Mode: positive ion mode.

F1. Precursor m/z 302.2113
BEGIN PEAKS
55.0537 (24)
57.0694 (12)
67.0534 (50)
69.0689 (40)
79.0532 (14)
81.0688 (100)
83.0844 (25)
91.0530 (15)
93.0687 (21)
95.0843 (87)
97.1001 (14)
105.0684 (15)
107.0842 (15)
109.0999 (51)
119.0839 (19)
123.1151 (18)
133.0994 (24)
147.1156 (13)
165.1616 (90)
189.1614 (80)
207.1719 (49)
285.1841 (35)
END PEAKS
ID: Losses from the precursor: NH3 to 285.1841. By mass alone: 67.0534 C5H7+, 57.0694 C4H9+, 55.0537 C4H7+. Observed at 5.9 min.

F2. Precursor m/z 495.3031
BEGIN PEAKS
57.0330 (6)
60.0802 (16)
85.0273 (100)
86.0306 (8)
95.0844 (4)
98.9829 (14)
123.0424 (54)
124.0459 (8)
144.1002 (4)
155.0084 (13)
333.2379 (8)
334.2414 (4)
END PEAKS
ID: By mass alone: 60.0802 C3H10N+, 57.0330 C3H5O+. Observed at 5.9 min.

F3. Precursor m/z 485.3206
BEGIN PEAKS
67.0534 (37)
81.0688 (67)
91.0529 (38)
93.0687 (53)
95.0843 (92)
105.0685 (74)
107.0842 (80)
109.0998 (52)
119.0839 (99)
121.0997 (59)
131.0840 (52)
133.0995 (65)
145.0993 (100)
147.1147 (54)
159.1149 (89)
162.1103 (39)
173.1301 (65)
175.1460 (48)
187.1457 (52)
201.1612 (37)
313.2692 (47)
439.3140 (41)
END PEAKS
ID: Losses from the precursor: CH2O2 to 439.3140. By mass alone: 67.0534 C5H7+. Observed at 5.9 min.

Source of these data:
Sample origin: Mus musculus
Mass spectrometer: Q Exactive
Strain: C57BL/6J
Material: feces
Method: Q Exactive
Project: Hyperglycemic Gut Antibiotic Resilience
Tags: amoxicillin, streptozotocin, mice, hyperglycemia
